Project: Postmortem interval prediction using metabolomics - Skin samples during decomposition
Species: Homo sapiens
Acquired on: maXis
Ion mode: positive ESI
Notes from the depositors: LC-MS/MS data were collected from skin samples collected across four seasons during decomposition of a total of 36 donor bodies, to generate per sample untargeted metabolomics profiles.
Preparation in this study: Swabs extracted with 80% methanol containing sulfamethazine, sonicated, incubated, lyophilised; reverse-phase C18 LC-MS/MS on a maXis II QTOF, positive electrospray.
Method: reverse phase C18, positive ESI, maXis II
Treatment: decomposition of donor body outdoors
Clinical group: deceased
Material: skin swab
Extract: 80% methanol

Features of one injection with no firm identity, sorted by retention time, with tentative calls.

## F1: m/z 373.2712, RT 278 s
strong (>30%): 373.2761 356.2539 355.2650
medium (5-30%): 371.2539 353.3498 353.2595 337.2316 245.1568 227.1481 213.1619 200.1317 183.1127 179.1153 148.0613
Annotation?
Tentative composition C24H37O3+. This scan alone may not settle the call.

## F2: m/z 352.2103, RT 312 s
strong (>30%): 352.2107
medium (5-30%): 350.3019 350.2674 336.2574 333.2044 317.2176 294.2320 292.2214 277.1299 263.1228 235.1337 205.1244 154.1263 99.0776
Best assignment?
Composition C17H31NNaO5+; not identified further. This ion alone may not settle the call.

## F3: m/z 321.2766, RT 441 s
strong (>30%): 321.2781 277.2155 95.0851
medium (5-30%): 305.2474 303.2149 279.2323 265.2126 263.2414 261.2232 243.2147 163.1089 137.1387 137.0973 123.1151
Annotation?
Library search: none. Formula: undetermined. Losses from the precursor: C3H6 to 279.2323, C4H8 to 265.2126.

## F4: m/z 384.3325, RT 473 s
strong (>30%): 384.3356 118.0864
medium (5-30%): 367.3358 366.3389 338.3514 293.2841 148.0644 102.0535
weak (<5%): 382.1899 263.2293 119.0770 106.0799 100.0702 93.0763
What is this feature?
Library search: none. Formula: undetermined. Small ions: 118.0864 C5H12NO2+, 102.0535 C4H8NO2+.

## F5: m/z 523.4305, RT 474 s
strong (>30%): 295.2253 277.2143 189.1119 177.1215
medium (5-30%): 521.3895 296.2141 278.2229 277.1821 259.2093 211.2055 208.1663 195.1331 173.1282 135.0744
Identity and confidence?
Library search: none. Formula: undetermined.

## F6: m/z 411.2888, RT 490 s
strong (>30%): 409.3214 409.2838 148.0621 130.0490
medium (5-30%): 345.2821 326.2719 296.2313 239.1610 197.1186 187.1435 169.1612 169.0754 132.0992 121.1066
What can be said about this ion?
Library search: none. Formula: undetermined.
